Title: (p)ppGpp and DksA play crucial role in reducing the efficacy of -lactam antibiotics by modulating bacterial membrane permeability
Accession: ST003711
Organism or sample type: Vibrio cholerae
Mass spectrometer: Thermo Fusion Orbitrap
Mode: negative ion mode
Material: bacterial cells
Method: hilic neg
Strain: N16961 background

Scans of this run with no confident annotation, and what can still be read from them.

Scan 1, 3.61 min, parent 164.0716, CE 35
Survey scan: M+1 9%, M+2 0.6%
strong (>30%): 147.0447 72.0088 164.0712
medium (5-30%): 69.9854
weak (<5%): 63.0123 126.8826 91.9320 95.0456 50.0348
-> [M-H]- of C9H11NO2, probably Phenylalanine, NC(Cc1ccccc1)C(=O)O. Class: Carboxylic acids and derivatives. Confidence 0.73.
Ranked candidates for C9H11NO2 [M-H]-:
0.73 Phenylalanine, NC(Cc1ccccc1)C(=O)O
0.27 not listed
Peak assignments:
72.0088 = C2H2NO2- (loss of C7H8)
147.0447 = C9H7O2- (loss of NH3)
164.0712 = C9H10NO2- (precursor)

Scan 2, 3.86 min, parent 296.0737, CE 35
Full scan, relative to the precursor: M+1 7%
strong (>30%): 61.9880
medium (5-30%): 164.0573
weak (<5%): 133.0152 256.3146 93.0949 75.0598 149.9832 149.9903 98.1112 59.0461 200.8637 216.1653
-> Formula candidates: C8H14N3O9-, score 0.54. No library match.

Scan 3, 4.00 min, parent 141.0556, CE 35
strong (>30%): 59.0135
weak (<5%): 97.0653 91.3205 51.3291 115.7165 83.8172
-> Ion C7H9O3-, likely [M-H]- of C7H10O3; structure open. Confidence 0.75. The spectrum may be mixed.
Ranked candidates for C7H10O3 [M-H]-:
0.23 2-(3-oxocyclopentyl)acetic acid, O=C(O)CC1CCC(=O)C1
0.77 not listed
Peak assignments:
59.0135 = C2H3O2- (loss of C5H6O)

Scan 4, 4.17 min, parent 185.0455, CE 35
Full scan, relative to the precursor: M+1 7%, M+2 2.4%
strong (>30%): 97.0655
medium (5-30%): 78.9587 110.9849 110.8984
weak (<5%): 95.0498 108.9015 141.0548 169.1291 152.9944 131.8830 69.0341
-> Ion C8H9O5-, likely [M-H]- of C8H10O5; structure open. A better scan would help confirm this. Confidence 0.70.
Peak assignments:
95.0498 = C6H7O- (loss of C2H2O4)
97.0655 = C6H9O- (loss of C2O4)

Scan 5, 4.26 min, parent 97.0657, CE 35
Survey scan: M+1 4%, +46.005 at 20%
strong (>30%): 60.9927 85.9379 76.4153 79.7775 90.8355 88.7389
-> Best ion formula, uncertain: C6H9O-. Possibly formed in the source. Some main peaks are unassigned, so the spectrum may be mixed.

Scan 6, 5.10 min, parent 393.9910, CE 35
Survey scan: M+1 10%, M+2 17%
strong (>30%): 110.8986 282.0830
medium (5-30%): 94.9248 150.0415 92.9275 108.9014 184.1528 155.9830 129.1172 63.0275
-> Likely inorganic or metal-containing ion. Confidence 0.80.

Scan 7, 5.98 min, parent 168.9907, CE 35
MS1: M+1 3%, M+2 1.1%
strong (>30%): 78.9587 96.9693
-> Tentatively Glyceraldehyde 3-phosphate, O=CC(O)COP(=O)(O)O (C3H7O6P, [M-H]-). Confidence 0.61.
Ranked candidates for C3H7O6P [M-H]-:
0.61 Glyceraldehyde 3-phosphate, O=CC(O)COP(=O)(O)O
0.39 not listed
Peak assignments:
78.9587 = O3P- (loss of C3H6O3)
96.9693 = H2O4P- (loss of C3H4O2)

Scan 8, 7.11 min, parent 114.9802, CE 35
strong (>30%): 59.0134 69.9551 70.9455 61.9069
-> Likely inorganic or metal-containing ion. Confidence 0.65. The spectrum may be mixed.
